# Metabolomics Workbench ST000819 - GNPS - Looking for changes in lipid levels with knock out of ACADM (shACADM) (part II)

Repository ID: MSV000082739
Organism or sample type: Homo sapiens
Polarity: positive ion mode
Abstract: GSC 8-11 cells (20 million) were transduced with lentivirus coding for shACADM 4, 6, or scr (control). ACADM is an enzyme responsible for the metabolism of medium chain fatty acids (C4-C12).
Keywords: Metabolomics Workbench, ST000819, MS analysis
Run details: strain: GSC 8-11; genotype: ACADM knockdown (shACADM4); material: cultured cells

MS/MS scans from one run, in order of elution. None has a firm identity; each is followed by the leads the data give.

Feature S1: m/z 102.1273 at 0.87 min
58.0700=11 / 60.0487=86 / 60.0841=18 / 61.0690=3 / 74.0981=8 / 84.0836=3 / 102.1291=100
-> Ion formula probably C6H16N+. Much of the strong signal is not assigned to this ion.

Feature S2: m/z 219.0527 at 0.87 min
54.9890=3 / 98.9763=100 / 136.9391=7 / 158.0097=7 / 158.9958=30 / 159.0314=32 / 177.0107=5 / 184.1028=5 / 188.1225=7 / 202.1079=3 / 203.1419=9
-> Reads as metal adduct ion. (p = 0.60)

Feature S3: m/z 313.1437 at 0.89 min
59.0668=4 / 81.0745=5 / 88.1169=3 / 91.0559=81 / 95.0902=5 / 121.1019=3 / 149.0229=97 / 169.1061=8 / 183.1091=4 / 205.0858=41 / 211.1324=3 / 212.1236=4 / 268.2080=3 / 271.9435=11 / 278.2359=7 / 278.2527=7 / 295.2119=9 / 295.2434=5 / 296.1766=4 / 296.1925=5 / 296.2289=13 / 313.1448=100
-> Ion formula probably C19H21O4+. This spectrum alone may not be enough to confirm it. (p = 0.60).
Chance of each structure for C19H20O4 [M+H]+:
  Benzyl butyl phthalate, CCCCOC(=O)c1ccccc1C(=O)OCc1ccccc1, p=0.48
  other, p=0.52

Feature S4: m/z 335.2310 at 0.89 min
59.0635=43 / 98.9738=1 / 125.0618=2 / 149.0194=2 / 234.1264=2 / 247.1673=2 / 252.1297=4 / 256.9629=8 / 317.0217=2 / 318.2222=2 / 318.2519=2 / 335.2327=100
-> Ion formula probably C19H31N2O3+. This ion alone may not settle the call.

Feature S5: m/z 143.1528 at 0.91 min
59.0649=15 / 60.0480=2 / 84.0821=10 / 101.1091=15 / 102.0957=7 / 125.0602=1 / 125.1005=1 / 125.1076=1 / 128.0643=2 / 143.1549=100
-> Not annotated.

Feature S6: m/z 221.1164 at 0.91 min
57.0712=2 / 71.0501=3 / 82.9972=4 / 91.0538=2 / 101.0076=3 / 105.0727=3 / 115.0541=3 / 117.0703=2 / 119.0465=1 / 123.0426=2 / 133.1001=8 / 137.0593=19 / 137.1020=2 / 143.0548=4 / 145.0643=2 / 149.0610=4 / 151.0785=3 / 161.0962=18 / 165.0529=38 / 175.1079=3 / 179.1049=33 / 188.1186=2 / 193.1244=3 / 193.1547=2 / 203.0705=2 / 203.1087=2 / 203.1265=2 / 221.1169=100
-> Ion formula probably C13H17O3+. Possibly formed in the source.

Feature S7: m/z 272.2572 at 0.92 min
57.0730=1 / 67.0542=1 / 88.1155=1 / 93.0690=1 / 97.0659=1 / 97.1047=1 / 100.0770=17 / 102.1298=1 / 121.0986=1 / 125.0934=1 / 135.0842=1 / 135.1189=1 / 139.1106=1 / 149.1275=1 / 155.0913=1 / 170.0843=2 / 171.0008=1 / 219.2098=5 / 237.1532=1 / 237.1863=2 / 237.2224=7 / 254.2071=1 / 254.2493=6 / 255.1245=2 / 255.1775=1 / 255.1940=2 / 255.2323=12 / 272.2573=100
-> Main product ions: 255.2323 C16H31O2+, 254.2493 C16H32NO+, 237.2224 C16H29O+. The ion is C16H34NO2+. (p = 0.99)

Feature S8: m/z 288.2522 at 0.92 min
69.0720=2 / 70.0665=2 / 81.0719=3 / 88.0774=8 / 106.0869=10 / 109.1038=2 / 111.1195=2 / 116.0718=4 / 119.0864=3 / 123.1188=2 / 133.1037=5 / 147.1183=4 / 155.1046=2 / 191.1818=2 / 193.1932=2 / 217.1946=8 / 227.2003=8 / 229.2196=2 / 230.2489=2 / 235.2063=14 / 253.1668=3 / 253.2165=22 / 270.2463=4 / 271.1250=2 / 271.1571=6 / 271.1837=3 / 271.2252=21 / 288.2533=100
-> Fragments: 271.2252 C16H31O3+, 253.2165 C16H29O2+, 235.2063 C16H27O+, 106.0869 C4H12NO2+. Tentatively Lauryl diethanolamide, CCCCCCCCCCCC(=O)N(CCO)CCO or a related isomer (C16H33NO3, [M+H]+). (p = 0.60).
Chance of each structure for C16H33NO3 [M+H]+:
  Lauryl diethanolamide, CCCCCCCCCCCC(=O)N(CCO)CCO, p=0.60
  other, p=0.40

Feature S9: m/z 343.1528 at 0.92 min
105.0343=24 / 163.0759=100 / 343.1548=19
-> Assigned ions: 163.0759 C10H11O2+, 105.0343 C7H5O+. Tentatively Di(propylene glycol) dibenzoate, CC(COCC(C)OC(=O)c1ccccc1)OC(=O)c1ccccc1 (C20H22O5, [M+H]+). (p = 0.69).
Chance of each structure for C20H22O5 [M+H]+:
  Di(propylene glycol) dibenzoate, CC(COCC(C)OC(=O)c1ccccc1)OC(=O)c1ccccc1, p=0.69
  2-(2-benzoyloxypropoxy)propyl benzoate, CC(COC(=O)c1ccccc1)OCC(C)OC(=O)c1ccccc1, p=0.09
  3-(3-benzoyloxypropoxy)propyl benzoate, O=C(OCCCOCCCOC(=O)c1ccccc1)c1ccccc1, p=0.08
  2-(1-benzoyloxypropan-2-yloxy)propyl benzoate, CC(COC(=O)c1ccccc1)OC(C)COC(=O)c1ccccc1, p=0.08
  other, p=0.06

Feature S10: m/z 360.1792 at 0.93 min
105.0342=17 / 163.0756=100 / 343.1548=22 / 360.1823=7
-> Main product ions: 343.1548 C20H23O5+, 163.0756 C10H11O2+, 105.0342 C7H5O+. Tentatively Di(propylene glycol) dibenzoate, CC(COCC(C)OC(=O)c1ccccc1)OC(=O)c1ccccc1 or a related isomer (C20H22O5, [M+NH4]+). (p = 0.58).
Chance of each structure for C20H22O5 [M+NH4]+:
  Di(propylene glycol) dibenzoate, CC(COCC(C)OC(=O)c1ccccc1)OC(=O)c1ccccc1, p=0.40
  3-(3-benzoyloxypropoxy)propyl benzoate, O=C(OCCCOCCCOC(=O)c1ccccc1)c1ccccc1, p=0.08
  2-(2-benzoyloxypropoxy)propyl benzoate, CC(COC(=O)c1ccccc1)OCC(C)OC(=O)c1ccccc1, p=0.04
  2-(1-benzoyloxypropan-2-yloxy)propyl benzoate, CC(COC(=O)c1ccccc1)OC(C)COC(=O)c1ccccc1, p=0.03
  other, p=0.45

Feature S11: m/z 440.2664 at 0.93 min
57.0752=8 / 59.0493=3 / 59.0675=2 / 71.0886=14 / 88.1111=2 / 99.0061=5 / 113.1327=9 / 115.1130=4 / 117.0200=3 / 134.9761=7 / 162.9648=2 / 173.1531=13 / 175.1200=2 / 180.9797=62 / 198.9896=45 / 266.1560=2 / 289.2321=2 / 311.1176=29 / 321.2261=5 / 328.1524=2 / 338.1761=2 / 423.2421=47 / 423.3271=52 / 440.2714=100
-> Low-mass fragments fit 113.1327 C8H17+, 59.0493 C3H7O+.

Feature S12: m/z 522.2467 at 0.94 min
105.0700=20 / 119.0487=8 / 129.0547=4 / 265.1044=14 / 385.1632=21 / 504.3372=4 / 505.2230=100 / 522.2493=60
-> Low-mass fragments fit 105.0700 C8H9+.

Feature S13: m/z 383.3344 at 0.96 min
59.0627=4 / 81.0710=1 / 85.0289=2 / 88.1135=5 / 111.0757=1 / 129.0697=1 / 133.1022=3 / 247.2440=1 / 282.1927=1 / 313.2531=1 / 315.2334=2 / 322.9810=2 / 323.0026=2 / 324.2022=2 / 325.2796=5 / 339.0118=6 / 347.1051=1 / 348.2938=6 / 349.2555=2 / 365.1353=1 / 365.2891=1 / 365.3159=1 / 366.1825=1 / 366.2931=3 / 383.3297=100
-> Low-mass fragments fit 129.0697 C10H9+, 85.0289 C4H5O2+.

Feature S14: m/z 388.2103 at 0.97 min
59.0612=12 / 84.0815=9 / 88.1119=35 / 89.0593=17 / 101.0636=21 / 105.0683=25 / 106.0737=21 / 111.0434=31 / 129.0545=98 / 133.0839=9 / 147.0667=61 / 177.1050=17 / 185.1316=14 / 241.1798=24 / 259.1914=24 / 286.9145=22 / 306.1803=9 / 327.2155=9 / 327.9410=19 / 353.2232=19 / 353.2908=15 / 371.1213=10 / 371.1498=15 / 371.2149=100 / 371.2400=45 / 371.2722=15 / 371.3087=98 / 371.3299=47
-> Precursor loses C8H13NO5 to 185.1316. Low-mass fragments fit 89.0593 C4H9O2+, 88.1119 C5H14N+, 84.0815 C5H10N+, 59.0612 C2H7N2+. Often a marker: 89.0593 (polyethylene glycol unit); isomers are possible.

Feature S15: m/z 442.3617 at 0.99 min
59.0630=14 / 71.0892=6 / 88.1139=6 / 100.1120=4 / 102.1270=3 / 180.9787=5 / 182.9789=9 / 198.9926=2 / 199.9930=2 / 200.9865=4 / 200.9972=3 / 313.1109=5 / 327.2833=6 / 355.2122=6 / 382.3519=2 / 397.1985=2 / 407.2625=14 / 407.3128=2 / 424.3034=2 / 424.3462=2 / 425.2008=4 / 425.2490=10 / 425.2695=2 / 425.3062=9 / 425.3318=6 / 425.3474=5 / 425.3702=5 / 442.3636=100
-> Low-mass fragments fit 102.1270 C6H16N+, 100.1120 C6H14N+.
